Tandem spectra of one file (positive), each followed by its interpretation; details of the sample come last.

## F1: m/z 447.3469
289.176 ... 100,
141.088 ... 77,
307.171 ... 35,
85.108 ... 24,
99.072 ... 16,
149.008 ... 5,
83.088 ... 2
Best ion formula, uncertain: C28H47O4+. Some main peaks are unassigned, so the spectrum may be mixed. Eluted at 4715 s.

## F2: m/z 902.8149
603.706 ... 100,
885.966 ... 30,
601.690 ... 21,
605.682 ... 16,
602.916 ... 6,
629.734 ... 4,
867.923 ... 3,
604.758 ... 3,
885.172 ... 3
Best ion formula, uncertain: C57H108NO6+. Eluted at 4718 s.

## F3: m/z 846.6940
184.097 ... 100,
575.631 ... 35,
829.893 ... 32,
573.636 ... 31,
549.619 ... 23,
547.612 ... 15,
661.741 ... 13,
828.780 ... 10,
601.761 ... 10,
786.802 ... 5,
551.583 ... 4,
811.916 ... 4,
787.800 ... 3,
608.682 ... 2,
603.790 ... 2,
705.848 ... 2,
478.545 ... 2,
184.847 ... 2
Best ion formula, uncertain: C48H97NO8P+. Estimated probability 0.54. Eluted at 4721 s.
Peak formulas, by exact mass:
573.636 = C41H81+
184.097 = C9H14NO3+

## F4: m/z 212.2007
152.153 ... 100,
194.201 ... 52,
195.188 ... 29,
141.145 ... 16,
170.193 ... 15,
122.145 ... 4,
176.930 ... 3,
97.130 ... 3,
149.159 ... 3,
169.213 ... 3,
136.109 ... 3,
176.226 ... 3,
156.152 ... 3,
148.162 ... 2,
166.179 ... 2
Best ion formula, uncertain: C13H26NO+. A better scan would help confirm this. Some main peaks are unassigned, so the spectrum may be mixed. Eluted at 4723 s.

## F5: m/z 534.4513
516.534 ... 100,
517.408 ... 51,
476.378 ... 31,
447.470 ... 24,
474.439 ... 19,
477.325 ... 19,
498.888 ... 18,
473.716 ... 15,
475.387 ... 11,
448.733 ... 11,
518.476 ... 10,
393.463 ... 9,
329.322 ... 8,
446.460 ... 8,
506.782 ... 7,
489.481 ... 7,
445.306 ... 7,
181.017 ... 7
Best ion formula, uncertain: C33H60NO4+. Eluted at 4728 s.

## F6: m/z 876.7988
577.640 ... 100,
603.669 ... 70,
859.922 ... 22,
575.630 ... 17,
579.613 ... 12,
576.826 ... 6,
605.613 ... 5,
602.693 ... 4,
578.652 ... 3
Ion formula C55H106NO6+; adduct and structure open. A better scan would help confirm this. Eluted at 4730 s.

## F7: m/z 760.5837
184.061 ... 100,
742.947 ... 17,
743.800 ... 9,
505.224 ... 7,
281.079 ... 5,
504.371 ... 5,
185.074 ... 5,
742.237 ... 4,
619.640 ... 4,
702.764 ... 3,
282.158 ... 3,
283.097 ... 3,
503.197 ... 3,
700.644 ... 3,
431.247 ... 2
Best ion formula, uncertain: C42H83NO8P+. Likely class: Glycerophospholipids. Estimated probability 0.80. Eluted at 4755 s.
Peak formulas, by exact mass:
184.061 = C8H10NO4+

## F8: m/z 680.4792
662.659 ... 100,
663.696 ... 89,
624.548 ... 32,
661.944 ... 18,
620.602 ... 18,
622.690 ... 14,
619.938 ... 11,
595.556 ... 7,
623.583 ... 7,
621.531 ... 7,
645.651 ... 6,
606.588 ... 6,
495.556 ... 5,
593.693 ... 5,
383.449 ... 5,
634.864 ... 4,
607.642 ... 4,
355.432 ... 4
Best ion formula, uncertain: C42H67NO4P+. This ion alone may not settle the call. Eluted at 4758 s.

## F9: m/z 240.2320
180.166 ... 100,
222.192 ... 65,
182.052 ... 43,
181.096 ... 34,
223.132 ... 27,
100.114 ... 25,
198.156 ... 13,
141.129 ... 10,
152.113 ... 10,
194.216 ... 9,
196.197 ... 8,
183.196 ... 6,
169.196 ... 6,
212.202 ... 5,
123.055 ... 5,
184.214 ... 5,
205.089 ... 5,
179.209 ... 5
Best ion formula, uncertain: C15H30NO+. Some main peaks are unassigned, so the spectrum may be mixed. Eluted at 4771 s.

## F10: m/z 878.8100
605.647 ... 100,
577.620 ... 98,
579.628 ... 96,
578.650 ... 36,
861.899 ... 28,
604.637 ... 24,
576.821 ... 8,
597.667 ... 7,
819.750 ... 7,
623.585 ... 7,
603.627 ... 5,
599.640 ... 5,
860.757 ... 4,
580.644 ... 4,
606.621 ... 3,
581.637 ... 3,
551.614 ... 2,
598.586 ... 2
Best ion formula, uncertain: C55H108NO6+. Estimated probability 0.80. Eluted at 4773 s.
Peak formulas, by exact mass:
819.750 = C52H99O6+ (loss of C3H9N)
604.637 = C41H82NO+
580.644 = C39H82NO+

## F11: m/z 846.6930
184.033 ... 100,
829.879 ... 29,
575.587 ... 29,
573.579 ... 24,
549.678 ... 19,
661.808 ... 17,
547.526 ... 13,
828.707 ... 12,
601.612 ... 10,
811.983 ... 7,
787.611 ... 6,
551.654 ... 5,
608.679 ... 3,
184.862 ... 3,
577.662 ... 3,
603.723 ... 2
Best ion formula, uncertain: C48H97NO8P+. Eluted at 4786 s.

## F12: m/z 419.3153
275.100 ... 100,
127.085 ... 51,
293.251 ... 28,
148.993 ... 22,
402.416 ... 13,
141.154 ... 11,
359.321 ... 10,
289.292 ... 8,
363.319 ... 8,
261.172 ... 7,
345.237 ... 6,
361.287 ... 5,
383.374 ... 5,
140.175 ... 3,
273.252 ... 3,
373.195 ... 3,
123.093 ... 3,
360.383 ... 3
Best ion formula, uncertain: C26H43O4+. A better scan would help confirm this. Some main peaks are unassigned, so the spectrum may be mixed. Eluted at 4792 s.

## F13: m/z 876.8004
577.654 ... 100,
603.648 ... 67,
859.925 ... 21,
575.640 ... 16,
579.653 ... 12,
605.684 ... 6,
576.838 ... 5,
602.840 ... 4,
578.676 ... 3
Ion formula C55H106NO6+; adduct and structure open. Likely class: Glycerolipids. A better scan would help confirm this. Estimated probability 0.95. Eluted at 4796 s.
Peak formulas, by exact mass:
603.648 = C42H83O+

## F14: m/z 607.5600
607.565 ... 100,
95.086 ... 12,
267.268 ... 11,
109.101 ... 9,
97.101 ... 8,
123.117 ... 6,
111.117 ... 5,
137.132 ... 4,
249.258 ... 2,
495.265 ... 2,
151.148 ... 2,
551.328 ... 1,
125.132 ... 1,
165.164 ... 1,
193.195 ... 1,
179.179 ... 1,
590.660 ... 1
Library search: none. Candidate ion formulas, none certain: C39H75O4+ 0.25. By mass alone: 151.148 C11H19+, 137.132 C10H17+, 125.132 C9H17+, 123.117 C9H15+, 111.117 C8H15+, 109.101 C8H13+, 97.101 C7H13+, 95.086 C7H11+. Eluted at 4798 s.

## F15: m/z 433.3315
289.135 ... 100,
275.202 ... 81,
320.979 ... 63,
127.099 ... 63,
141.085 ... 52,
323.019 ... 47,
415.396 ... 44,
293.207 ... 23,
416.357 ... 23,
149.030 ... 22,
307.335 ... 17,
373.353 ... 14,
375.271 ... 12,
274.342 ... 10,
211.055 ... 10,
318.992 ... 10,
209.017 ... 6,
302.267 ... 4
Best ion formula, uncertain: C27H45O4+. Some main peaks are unassigned, so the spectrum may be mixed. Eluted at 4814 s.

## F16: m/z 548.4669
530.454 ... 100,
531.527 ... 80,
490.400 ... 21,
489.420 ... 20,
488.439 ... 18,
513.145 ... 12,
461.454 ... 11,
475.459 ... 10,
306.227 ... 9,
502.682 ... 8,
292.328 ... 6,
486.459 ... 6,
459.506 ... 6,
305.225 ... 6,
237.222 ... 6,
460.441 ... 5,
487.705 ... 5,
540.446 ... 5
Best ion formula, uncertain: C34H62NO4+. Estimated probability 0.58. Eluted at 4830 s.
Peak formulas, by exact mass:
530.454 = C34H60NO3+ (loss of H2O)
237.222 = C16H29O+

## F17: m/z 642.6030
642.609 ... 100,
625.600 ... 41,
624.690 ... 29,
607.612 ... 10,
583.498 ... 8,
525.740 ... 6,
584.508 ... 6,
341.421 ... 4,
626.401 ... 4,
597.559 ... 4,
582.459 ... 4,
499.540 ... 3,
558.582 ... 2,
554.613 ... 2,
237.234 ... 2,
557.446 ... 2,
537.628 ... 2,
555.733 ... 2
Best ion formula, uncertain: C39H80NO5+. Eluted at 4839 s.

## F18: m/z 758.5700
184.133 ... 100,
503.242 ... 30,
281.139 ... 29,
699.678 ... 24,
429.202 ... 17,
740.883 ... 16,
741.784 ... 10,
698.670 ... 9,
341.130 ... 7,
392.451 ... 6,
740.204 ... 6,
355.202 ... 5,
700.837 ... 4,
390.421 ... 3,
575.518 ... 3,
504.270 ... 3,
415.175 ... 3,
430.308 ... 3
Best ion formula, uncertain: C42H81NO8P+. Estimated probability 0.66. Eluted at 4843 s.
Peak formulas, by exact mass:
355.202 = C19H32O4P+
341.130 = C20H22O3P+
281.139 = C15H21O5+
184.133 = C10H18NO2+

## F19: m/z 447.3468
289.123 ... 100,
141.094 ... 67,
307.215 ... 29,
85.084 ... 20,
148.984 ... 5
Best ion formula, uncertain: C28H47O4+. Some main peaks are unassigned, so the spectrum may be mixed. Eluted at 4847 s.

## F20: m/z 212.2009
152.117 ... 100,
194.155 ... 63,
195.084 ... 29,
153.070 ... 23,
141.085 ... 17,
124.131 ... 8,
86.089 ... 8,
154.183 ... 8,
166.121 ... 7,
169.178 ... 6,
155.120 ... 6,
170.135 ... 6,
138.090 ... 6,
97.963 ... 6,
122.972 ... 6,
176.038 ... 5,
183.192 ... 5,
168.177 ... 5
Ion formula C13H26NO+; adduct and structure open. A better scan would help confirm this. Some main peaks are unassigned, so the spectrum may be mixed. Eluted at 4854 s.

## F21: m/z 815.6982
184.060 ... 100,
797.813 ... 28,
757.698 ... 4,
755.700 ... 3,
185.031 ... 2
Best ion formula, uncertain: C47H96N2O6P+. Eluted at 4879 s.

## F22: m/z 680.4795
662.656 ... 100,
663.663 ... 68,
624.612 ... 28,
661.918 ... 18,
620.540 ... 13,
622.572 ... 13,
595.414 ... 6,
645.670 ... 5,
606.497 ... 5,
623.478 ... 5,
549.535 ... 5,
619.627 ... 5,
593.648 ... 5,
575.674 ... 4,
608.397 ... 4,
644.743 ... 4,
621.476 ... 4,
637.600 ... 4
Best ion formula, uncertain: C42H67NO4P+. This ion alone may not settle the call. Eluted at 4889 s.

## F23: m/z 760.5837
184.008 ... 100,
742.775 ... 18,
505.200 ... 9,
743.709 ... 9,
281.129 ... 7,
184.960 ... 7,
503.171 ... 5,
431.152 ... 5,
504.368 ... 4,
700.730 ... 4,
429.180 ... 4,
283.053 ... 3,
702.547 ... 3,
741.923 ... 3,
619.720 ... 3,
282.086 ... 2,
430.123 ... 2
Best ion formula, uncertain: C42H83NO8P+. Likely class: Glycerophospholipids. Estimated probability 0.80. Eluted at 4891 s.
Peak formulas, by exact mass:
281.129 = C15H22O3P+

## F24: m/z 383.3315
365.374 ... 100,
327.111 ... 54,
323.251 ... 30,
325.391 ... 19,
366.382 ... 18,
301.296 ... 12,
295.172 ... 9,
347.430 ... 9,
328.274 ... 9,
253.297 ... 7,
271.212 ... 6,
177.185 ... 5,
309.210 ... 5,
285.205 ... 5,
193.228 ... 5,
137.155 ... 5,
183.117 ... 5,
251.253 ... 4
Best ion formula, uncertain: C27H43O+. A better scan would help confirm this. Eluted at 4910 s.

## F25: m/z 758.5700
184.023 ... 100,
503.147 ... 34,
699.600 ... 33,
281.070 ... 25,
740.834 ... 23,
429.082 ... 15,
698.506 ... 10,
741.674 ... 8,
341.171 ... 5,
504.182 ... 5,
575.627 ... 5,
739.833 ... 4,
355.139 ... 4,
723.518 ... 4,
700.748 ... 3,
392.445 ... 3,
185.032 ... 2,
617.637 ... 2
Tentatively the lipid PC 34:2 (C42H80NO8P, [M+H]+). Eluted at 4912 s.

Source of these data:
Sample origin: Mus musculus; MERS coronavirus
Instrument: LTQ Orbitrap Velos
Run details: strain: C57BL/6J-hDPP4; material: lung; time: day 2; method: lipidomics LC-MS/MS positive mode, LTQ Orbitrap Velos, HSS T3; treatment: icMERS-CoV MA1 infection, 5x10^4 pfu; dose: 5x10^4 pfu
Project: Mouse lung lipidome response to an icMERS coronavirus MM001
